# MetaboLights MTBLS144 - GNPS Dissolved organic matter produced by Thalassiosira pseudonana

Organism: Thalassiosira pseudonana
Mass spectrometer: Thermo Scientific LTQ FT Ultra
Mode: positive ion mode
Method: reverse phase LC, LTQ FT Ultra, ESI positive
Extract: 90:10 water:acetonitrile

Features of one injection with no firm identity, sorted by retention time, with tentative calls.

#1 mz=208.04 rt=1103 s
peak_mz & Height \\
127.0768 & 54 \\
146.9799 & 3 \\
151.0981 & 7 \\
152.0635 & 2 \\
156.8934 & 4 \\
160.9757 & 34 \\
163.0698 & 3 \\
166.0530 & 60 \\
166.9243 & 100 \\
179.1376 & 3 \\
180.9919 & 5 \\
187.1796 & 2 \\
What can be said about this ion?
Likely inorganic or metal-containing ion. A better scan would help confirm this.

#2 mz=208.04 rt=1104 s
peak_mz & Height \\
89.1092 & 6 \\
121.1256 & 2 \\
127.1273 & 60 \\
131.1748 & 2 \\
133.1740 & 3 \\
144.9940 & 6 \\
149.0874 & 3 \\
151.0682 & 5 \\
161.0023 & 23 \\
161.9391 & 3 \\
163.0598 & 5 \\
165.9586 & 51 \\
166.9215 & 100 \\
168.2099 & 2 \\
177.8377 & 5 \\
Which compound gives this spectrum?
Likely inorganic or metal-containing ion. A better scan would help confirm this.

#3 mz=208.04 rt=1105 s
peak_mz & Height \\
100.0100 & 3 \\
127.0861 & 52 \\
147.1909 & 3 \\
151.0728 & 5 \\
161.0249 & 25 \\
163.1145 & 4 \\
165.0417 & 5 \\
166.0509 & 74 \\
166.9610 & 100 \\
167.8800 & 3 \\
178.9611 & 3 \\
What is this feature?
Likely inorganic or metal-containing ion. A better scan would help confirm this.

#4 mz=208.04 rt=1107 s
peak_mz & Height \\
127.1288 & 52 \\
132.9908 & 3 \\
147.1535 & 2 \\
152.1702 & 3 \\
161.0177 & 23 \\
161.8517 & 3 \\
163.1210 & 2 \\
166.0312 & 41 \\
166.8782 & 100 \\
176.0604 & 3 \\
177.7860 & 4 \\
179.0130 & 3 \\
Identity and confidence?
Likely inorganic or metal-containing ion. A better scan would help confirm this.

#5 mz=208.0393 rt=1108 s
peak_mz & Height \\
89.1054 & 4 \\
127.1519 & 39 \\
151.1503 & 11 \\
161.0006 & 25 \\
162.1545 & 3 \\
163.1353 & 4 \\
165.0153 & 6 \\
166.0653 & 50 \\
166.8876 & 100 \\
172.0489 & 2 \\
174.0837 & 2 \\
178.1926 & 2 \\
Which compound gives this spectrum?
Likely inorganic or metal-containing ion. A better scan would help confirm this.

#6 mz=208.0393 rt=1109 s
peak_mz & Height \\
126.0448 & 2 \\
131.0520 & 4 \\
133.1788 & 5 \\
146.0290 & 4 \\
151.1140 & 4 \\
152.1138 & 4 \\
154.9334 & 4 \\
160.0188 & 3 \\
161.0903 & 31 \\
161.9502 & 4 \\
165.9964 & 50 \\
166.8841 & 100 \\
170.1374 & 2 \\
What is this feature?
Likely inorganic or metal-containing ion. A better scan would help confirm this.

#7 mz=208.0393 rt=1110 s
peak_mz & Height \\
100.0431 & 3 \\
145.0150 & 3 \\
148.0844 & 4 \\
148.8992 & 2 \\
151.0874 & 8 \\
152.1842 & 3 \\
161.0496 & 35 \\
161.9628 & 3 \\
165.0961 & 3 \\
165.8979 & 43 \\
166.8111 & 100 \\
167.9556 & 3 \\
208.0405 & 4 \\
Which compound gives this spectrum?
Likely inorganic or metal-containing ion. A better scan would help confirm this.

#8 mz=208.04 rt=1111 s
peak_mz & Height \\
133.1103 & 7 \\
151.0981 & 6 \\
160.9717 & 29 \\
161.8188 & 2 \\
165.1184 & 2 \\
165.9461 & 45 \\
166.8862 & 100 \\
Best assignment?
Likely inorganic or metal-containing ion.

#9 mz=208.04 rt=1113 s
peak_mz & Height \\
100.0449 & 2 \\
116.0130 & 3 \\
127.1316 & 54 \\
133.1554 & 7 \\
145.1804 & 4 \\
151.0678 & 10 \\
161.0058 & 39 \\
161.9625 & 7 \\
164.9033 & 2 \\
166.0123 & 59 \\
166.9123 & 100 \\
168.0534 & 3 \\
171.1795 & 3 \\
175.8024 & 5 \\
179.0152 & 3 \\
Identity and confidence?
Likely inorganic or metal-containing ion. A better scan would help confirm this.

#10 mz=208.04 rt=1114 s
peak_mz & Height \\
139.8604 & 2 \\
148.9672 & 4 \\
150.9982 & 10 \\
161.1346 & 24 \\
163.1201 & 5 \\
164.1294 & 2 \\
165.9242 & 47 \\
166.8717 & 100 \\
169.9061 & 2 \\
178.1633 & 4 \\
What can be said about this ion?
Likely inorganic or metal-containing ion. A better scan would help confirm this.

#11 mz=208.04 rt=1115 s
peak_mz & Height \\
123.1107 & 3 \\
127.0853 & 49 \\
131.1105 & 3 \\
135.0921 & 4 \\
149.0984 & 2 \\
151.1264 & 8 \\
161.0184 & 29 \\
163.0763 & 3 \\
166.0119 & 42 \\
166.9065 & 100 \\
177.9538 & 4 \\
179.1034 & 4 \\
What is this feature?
Likely inorganic or metal-containing ion. A better scan would help confirm this.

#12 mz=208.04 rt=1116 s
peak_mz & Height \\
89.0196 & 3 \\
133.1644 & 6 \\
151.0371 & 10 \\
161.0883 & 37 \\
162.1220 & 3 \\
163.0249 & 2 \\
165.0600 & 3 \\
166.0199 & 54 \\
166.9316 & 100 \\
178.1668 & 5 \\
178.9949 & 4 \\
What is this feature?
Likely inorganic or metal-containing ion. A better scan would help confirm this.

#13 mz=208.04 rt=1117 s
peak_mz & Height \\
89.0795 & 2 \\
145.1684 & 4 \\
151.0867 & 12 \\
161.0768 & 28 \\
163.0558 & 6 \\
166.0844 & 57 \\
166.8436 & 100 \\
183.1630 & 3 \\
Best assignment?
Likely inorganic or metal-containing ion. A better scan would help confirm this.

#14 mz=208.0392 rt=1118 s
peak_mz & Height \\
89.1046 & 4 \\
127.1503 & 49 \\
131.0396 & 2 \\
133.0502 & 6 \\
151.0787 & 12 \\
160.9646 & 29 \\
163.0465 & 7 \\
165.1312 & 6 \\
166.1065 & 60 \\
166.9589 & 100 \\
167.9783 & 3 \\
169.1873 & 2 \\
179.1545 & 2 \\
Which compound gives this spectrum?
Likely inorganic or metal-containing ion. A better scan would help confirm this.

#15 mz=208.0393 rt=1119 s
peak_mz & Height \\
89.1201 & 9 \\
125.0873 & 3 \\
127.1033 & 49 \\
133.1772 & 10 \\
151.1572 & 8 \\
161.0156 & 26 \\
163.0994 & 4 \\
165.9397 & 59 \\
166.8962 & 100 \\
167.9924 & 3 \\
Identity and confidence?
Likely inorganic or metal-containing ion. A better scan would help confirm this.

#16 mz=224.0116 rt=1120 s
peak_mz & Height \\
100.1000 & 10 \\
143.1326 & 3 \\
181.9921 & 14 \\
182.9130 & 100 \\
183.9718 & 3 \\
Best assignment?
Likely inorganic or metal-containing ion. A better scan would help confirm this.

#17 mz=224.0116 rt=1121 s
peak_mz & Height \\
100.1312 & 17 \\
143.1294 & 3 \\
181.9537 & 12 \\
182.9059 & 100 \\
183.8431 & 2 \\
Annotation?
Likely inorganic or metal-containing ion. A better scan would help confirm this.

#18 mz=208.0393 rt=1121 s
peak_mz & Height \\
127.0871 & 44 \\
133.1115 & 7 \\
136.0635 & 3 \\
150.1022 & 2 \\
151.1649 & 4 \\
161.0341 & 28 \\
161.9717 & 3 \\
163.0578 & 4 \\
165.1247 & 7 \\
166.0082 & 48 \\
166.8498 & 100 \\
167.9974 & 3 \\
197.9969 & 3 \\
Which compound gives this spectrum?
Likely inorganic or metal-containing ion. A better scan would help confirm this.

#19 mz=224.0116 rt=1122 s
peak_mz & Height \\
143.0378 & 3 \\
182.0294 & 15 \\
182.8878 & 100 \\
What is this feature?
Likely inorganic or metal-containing ion. A better scan would help confirm this.
